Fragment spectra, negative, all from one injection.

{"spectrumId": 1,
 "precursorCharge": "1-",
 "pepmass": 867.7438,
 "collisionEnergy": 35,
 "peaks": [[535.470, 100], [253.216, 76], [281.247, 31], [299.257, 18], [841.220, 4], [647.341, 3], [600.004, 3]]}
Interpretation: Tentative composition C56H99O6-. A better scan would help confirm this. (p = 0.71). Retention time: 6.9 min.
Peak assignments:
535.470 C34H63O4-
299.257 C18H35O3-
281.247 C18H33O2-
253.216 C16H29O2-

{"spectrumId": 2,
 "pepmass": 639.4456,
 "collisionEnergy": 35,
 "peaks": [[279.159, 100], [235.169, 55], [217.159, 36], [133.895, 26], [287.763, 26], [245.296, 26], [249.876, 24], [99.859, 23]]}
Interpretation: Tentative composition C36H63O9-. A better scan would help confirm this. (p = 0.79). Retention time: 6.9 min.
Peak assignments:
279.159 C16H23O4-
235.169 C15H23O2-
217.159 C15H21O-

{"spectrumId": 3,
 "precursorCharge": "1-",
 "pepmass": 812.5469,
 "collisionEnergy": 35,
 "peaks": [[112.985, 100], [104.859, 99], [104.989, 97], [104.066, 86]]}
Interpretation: Tentative composition C42H79NNaO12-. Another ion of the same compound would help confirm this. Much of the strong signal is not assigned to this ion. Retention time: 6.9 min.

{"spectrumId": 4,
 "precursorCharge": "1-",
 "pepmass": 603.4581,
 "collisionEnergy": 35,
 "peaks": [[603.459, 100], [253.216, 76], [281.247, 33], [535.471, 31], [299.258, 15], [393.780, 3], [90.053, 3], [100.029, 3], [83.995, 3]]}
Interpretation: Tentative composition C35H64NaO6-. Another ion of the same compound would help confirm this. (p = 0.72). Retention time: 6.9 min.
Peak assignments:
603.459 C35H64NaO6- precursor
299.258 C18H35O3-

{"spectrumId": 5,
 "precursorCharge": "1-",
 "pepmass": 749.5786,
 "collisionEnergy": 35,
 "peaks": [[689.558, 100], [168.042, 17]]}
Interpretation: Probably SM 34:0;O2, C39H81N2O6P, as [M+HCOO]-. (p = 0.74). Retention time: 6.9 min.
Peak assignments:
689.558 C38H78N2O6P- (loss of C2H4O2)
168.042 C4H11NO4P-

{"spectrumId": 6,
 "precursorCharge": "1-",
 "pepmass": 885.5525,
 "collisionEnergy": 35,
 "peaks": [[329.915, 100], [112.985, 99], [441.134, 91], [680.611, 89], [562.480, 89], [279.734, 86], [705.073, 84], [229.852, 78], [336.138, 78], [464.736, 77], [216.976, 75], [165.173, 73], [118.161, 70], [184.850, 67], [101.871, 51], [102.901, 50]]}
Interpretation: Tentative composition C47H82O13P-. A better scan would help confirm this. Much of the strong signal is not assigned to this ion. Retention time: 6.9 min.

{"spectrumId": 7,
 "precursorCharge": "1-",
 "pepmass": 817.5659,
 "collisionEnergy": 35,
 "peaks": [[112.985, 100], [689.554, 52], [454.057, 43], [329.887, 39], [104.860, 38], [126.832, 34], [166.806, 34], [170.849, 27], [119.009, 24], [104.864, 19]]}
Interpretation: Composition C41H83N2NaO10P-; not identified further. Another ion of the same compound would help confirm this. Much of the strong signal is not assigned to this ion. Retention time: 6.9 min.

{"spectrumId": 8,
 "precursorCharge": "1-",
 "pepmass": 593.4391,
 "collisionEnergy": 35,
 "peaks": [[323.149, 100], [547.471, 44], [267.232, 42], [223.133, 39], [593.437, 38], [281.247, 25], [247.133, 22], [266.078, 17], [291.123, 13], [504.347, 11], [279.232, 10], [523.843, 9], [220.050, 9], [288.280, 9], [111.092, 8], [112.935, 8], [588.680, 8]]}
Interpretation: Tentative composition C35H61O7-. A better scan would help confirm this. (p = 0.79). Retention time: 6.9 min.
Peak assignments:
593.437 C35H61O7- precursor
323.149 C17H23O6-
291.123 C16H19O5-
281.247 C18H33O2-
279.232 C18H31O2-
267.232 C17H31O2-
247.133 C15H19O3-
223.133 C13H19O3-

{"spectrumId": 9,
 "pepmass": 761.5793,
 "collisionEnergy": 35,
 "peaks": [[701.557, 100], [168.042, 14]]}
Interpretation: Probably PE-Cer 37:1;O2, C39H79N2O6P, as [M+CH3COO]-. (p = 0.72). Retention time: 7.0 min.
Peak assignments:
701.557 C39H78N2O6P- (loss of C2H4O2)
168.042 C4H11NO4P-

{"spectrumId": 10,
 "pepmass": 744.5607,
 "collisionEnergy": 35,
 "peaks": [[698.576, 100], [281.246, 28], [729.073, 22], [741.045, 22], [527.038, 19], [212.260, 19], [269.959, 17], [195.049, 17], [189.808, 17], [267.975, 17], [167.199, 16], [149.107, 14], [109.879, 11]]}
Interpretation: Composition C41H78NO10-; not identified further. A better scan would help confirm this. Retention time: 7.0 min.

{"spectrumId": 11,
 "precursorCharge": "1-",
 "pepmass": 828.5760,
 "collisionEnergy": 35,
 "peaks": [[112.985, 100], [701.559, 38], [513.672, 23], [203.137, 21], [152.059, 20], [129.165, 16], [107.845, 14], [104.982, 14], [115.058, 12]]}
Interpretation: Tentative composition C45H83NO10P-. Much of the strong signal is not assigned to this ion. Retention time: 7.0 min.

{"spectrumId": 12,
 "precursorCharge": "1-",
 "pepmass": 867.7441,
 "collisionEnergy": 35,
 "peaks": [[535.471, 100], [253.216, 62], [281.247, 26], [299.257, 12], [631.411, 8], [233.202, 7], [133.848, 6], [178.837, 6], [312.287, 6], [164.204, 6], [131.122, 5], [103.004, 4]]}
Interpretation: Tentative composition C56H99O6-. A better scan would help confirm this. (p = 0.71). Retention time: 7.0 min.
Peak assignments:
535.471 C34H63O4-
299.257 C18H35O3-
281.247 C18H33O2-
253.216 C16H29O2-
103.004 C3H3O4-

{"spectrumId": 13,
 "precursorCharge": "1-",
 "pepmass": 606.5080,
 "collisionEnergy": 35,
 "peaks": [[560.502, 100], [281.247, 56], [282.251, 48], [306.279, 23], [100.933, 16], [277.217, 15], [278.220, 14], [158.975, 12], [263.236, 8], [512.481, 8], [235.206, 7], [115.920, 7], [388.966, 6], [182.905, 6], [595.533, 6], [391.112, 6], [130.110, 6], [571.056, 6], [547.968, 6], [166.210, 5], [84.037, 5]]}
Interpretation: Composition C37H68NO5-; not identified further. A better scan would help confirm this. (p = 0.98). Retention time: 7.0 min.
Peak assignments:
560.502 C36H66NO3- (loss of CH2O2)
512.481 C35H62NO- (loss of C2H6O4)
306.279 C20H36NO-
281.247 C18H33O2-
277.217 C18H29O2-
263.236 C18H31O-
235.206 C16H27O-

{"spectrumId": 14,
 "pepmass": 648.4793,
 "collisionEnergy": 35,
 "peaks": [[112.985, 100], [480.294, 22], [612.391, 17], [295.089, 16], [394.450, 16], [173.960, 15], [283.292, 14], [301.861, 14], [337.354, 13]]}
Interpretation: Tentative composition C36H67NNaO7-. Another ion of the same compound would help confirm this. (p = 0.73) The spectrum may be mixed. Retention time: 7.0 min.
Peak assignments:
480.294 C24H43NNaO7-
112.985 C2H2NaO4-

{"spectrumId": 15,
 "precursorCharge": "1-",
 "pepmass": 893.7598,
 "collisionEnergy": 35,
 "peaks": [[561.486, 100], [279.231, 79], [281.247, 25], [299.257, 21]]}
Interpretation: Tentative composition C58H101O6-. Retention time: 7.0 min.
Peak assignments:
561.486 C36H65O4-
299.257 C18H35O3-
281.247 C18H33O2-
279.231 C18H31O2-

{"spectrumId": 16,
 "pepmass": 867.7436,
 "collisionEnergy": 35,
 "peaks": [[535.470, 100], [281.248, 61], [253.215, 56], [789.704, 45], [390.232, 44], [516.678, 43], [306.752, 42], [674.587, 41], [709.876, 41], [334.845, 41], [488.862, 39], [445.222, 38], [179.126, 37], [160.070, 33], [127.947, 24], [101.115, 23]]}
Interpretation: Tentative composition C56H99O6-. A better scan would help confirm this. Retention time: 7.0 min.

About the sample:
Species: Homo sapiens
Mass spectrometer: Obitrap ID-X Tribrid
This injection: material: tibial bone; method: HILIC, negative ESI, metabolomics; decomposition stage: Skeletonised; time: 872 days post-mortem; clinical group: deceased body donor
Title: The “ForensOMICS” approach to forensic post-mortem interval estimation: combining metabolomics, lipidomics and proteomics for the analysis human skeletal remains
